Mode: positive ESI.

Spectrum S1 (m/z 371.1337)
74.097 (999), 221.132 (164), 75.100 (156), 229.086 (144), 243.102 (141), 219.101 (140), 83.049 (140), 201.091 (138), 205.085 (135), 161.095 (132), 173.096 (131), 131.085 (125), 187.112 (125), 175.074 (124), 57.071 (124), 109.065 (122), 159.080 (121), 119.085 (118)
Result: Best ion formula, uncertain: C17H23O9+. tR 3.6 min.

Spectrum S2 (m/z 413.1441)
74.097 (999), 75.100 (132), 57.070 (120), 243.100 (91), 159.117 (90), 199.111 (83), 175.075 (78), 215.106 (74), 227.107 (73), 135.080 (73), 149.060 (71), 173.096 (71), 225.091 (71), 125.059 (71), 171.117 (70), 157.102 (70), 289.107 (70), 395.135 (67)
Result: Composition C19H25O10+; not identified further. A better scan would help confirm this. Some main peaks are unassigned, so the spectrum may be mixed. tR 3.9 min.

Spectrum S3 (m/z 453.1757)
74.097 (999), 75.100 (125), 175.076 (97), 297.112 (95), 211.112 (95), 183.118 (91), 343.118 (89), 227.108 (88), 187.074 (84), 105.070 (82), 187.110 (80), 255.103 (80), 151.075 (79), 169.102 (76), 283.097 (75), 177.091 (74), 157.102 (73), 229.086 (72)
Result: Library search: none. No formula scored well. Low-mass fragments fit 169.102 C13H13+, 157.102 C12H13+, 105.070 C8H9+, 74.097 C4H12N+. tR 3.9 min.

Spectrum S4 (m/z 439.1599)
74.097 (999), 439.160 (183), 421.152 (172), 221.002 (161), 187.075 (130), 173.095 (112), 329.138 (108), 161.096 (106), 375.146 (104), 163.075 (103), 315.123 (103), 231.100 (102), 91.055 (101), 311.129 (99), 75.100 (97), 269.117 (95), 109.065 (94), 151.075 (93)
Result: Best ion formula, uncertain: C21H27O10+. tR 3.8 min.

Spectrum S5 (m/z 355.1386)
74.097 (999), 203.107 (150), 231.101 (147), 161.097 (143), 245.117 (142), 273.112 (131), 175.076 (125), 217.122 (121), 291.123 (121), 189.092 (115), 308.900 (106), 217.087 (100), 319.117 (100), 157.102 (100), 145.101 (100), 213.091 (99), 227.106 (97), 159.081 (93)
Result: Ion C17H23O8+, likely [M+H]+ of C17H22O8; structure open. tR 3.7 min.

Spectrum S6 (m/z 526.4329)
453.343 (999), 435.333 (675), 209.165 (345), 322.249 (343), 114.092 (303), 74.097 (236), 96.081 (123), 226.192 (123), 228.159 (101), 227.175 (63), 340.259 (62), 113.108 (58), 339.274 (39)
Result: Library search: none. No formula scored well. Low-mass fragments fit 114.092 C6H12NO+, 113.108 C6H13N2+, 96.081 C6H10N+, 74.097 C4H12N+. tR 3.8 min.

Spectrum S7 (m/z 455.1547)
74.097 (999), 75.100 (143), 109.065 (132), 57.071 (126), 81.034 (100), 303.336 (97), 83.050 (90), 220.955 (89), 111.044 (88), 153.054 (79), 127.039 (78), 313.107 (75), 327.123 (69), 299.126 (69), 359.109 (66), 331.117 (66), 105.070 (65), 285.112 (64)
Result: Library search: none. No formula scored well. Low-mass fragments fit 127.039 C6H7O3+, 111.044 C6H7O2+, 109.065 C7H9O+, 105.070 C8H9+, 83.050 C5H7O+, 81.034 C5H5O+, 74.097 C4H12N+. tR 4.0 min.

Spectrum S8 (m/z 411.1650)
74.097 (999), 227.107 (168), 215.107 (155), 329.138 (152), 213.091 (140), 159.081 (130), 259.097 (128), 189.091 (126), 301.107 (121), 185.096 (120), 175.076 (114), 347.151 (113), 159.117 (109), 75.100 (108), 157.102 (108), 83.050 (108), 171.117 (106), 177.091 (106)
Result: Ion C20H27O9+, likely [M+H]+ of C20H26O9; structure open. tR 3.8 min.
Fragment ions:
  301.107: C17H17O5+
  259.097: C15H15O4+
  227.107: C15H15O2+
  215.107: C14H15O2+
  213.091: C14H13O2+
  189.091: C12H13O2+
  185.096: C13H13O+
  177.091: C11H13O2+
  175.076: C11H11O2+
  171.117: C13H15+
  159.117: C12H15+
  159.081: C11H11O+
  157.102: C12H13+
  83.050: C5H7O+

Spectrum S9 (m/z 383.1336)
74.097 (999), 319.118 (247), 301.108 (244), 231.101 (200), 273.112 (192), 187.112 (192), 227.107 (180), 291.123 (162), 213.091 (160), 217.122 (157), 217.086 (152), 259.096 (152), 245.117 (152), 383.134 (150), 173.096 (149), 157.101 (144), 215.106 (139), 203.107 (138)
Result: Ion C18H23O9+, likely [M+H]+ of C18H22O9; structure open. tR 3.6 min.
Fragment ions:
  383.134: precursor
  319.118: C17H19O6+ (CH2O2 + H2O lost)
  301.108: C17H17O5+ (CH6O4 lost)
  291.123: C16H19O5+ (C2H4O4 lost)
  273.112: C16H17O4+
  259.096: C15H15O4+
  227.107: C15H15O2+
  217.122: C14H17O2+
  217.086: C13H13O3+
  215.106: C14H15O2+
  213.091: C14H13O2+
  203.107: C13H15O2+
  187.112: C13H15O+
  173.096: C12H13O+
  157.101: C12H13+

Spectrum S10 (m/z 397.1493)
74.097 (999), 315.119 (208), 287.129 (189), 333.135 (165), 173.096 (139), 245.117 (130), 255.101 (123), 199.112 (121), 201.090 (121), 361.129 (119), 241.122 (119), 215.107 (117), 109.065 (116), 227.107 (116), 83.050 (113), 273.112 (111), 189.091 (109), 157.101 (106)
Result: Ion C19H25O9+, likely [M+H]+ of C19H24O9; structure open. tR 3.8 min.
Fragment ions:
  361.129: C19H21O7+ (2 H2O lost)
  333.135: C18H21O6+ (CH2O2 + H2O lost)
  287.129: C17H19O4+
  273.112: C16H17O4+
  255.101: C16H15O3+
  241.122: C16H17O2+
  227.107: C15H15O2+
  215.107: C14H15O2+
  199.112: C14H15O+
  189.091: C12H13O2+
  173.096: C12H13O+
  157.101: C12H13+
  109.065: C7H9O+
  83.050: C5H7O+

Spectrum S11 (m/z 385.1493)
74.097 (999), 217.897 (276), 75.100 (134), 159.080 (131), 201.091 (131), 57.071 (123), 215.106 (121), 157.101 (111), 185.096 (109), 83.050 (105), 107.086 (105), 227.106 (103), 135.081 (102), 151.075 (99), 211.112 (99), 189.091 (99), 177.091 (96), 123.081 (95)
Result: Composition C18H25O9+; not identified further. A better scan would help confirm this. Some main peaks are unassigned, so the spectrum may be mixed. tR 3.9 min.

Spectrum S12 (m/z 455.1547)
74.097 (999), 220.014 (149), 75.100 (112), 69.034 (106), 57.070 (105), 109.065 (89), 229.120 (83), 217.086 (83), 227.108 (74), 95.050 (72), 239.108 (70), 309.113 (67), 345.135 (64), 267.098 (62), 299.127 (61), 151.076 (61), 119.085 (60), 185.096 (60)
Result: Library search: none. No formula scored well. Low-mass fragments fit 151.076 C9H11O2+, 109.065 C7H9O+, 95.050 C6H7O+, 74.097 C4H12N+, 69.034 C4H5O+, 57.070 C4H9+. tR 3.5 min.

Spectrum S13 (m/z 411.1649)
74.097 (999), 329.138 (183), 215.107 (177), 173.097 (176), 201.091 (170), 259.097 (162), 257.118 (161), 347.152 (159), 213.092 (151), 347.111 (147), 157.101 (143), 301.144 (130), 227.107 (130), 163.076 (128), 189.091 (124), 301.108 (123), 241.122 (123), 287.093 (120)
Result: Best ion formula, uncertain: C20H27O9+. tR 4.0 min.
Fragment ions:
  301.144: C18H21O4+
  301.108: C17H17O5+
  259.097: C15H15O4+
  257.118: C16H17O3+
  241.122: C16H17O2+
  227.107: C15H15O2+
  215.107: C14H15O2+
  213.092: C14H13O2+
  201.091: C13H13O2+
  189.091: C12H13O2+
  173.097: C12H13O+
  163.076: C10H11O2+
  157.101: C12H13+

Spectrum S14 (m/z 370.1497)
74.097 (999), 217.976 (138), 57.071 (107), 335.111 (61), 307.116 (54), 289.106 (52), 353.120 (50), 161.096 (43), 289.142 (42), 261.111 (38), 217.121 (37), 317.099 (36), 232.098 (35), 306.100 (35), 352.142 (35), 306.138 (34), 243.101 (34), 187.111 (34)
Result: Best ion formula, uncertain: C17H24NO8+. Another ion of the same compound would help confirm this. tR 3.5 min.
Fragment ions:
  161.096: C11H13O+
  74.097: C4H12N+
  57.071: C4H9+

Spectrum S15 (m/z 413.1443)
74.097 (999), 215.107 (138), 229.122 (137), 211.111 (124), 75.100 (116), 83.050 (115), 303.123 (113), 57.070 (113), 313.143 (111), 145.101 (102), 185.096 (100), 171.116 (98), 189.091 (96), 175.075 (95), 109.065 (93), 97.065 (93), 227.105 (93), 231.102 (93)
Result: Composition C19H25O10+; not identified further. A better scan would help confirm this. Some main peaks are unassigned, so the spectrum may be mixed. tR 4.0 min.

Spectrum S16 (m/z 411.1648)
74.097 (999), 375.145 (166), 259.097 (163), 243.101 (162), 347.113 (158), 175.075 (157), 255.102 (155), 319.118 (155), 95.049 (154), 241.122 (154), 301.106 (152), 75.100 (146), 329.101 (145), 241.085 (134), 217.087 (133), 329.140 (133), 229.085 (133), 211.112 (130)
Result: Best ion formula, uncertain: C20H27O9+. tR 3.6 min.
Fragment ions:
  375.145: C20H23O7+ (2 H2O lost)
  347.113: C18H19O7+ (C2H8O2 lost)
  329.140: C19H21O5+ (CH6O4 lost)
  319.118: C17H19O6+ (C3H8O3 lost)
  259.097: C15H15O4+
  241.122: C16H17O2+
  217.087: C13H13O3+
  211.112: C15H15O+
  175.075: C11H11O2+
  95.049: C6H7O+

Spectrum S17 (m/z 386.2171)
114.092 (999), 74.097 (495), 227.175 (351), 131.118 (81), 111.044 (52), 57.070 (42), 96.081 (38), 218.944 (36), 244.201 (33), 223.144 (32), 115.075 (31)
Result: Best ion formula, uncertain: C19H32NO7+. Another ion of the same compound would help confirm this. tR 3.9 min.
Fragment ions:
  114.092: C6H12NO+
  111.044: C6H7O2+
  74.097: C4H12N+
  57.070: C4H9+

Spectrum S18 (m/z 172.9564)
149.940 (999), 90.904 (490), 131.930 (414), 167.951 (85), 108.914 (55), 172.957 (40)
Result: Reads as inorganic or metal-containing ion. tR 3.7 min.

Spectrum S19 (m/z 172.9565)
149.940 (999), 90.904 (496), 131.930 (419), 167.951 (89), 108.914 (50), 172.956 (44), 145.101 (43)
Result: Reads as inorganic or metal-containing ion. tR 4.0 min.

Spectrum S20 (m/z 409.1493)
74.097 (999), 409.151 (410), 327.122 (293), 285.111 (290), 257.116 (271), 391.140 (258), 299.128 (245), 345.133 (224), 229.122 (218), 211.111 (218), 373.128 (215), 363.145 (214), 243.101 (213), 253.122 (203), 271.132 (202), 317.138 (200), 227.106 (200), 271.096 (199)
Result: Ion C20H25O9+, likely [M+H]+ of C20H24O9; structure open. tR 3.9 min.

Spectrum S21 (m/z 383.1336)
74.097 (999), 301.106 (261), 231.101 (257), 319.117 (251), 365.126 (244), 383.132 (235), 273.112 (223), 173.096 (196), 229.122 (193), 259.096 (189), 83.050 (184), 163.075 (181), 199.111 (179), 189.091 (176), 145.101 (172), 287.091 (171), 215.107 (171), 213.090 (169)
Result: Ion C18H23O9+, likely [M+H]+ of C18H22O9; structure open. tR 3.7 min.
Fragment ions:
  383.132: precursor
  273.112: C16H17O4+
  231.101: C14H15O3+
  229.122: C15H17O2+
  215.107: C14H15O2+
  189.091: C12H13O2+
  173.096: C12H13O+
  163.075: C10H11O2+
  145.101: C11H13+
  83.050: C5H7O+

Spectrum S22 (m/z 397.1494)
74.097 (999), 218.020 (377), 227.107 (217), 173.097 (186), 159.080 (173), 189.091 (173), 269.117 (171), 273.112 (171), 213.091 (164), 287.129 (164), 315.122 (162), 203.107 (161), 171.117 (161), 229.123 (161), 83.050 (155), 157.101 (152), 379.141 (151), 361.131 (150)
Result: Ion C19H25O9+, likely [M+H]+ of C19H24O9; structure open. tR 3.9 min.
Fragment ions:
  287.129: C17H19O4+
  273.112: C16H17O4+
  269.117: C17H17O3+
  229.123: C15H17O2+
  227.107: C15H15O2+
  213.091: C14H13O2+
  203.107: C13H15O2+
  189.091: C12H13O2+
  173.097: C12H13O+
  171.117: C13H15+
  159.080: C11H11O+
  157.101: C12H13+
  83.050: C5H7O+

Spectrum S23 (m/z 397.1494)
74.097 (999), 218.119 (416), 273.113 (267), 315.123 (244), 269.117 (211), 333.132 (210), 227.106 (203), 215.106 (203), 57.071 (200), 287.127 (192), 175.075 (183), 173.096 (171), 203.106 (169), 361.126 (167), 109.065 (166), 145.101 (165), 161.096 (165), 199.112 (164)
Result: Ion C19H25O9+, likely [M+H]+ of C19H24O9; structure open. tR 4.0 min.
Fragment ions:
  315.123: C18H19O5+ (CH6O4 lost)
  273.113: C16H17O4+
  227.106: C15H15O2+
  203.106: C13H15O2+
  199.112: C14H15O+
  175.075: C11H11O2+
  161.096: C11H13O+
  145.101: C11H13+
  109.065: C7H9O+
  57.071: C4H9+

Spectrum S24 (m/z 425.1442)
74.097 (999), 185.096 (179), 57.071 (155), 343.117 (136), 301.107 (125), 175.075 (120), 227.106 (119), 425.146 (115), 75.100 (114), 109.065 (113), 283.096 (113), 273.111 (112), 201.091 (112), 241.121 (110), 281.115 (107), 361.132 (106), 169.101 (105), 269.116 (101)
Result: Best ion formula, uncertain: C20H25O10+. A better scan would help confirm this. tR 3.5 min.

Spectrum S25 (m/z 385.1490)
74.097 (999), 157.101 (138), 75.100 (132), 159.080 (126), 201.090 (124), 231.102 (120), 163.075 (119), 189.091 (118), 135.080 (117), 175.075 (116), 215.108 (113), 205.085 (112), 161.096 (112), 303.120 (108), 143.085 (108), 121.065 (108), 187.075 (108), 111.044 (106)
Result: Ion C18H25O9+, likely [M+H]+ of C18H24O9; structure open. A better scan would help confirm this. tR 3.5 min.
Fragment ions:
  231.102: C14H15O3+
  215.108: C14H15O2+
  189.091: C12H13O2+
  187.075: C12H11O2+
  175.075: C11H11O2+
  163.075: C10H11O2+
  161.096: C11H13O+
  159.080: C11H11O+
  157.101: C12H13+
  143.085: C11H11+
  135.080: C9H11O+
  121.065: C8H9O+
  111.044: C6H7O2+

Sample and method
Source given for the study: environmental samples
Instrument: Q Exactive
Preparation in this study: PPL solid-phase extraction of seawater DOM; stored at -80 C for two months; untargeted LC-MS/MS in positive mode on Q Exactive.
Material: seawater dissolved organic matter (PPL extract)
Setting: shipboard incubation experiment
Method: LC-MS/MS positive mode, Q Exactive
Project: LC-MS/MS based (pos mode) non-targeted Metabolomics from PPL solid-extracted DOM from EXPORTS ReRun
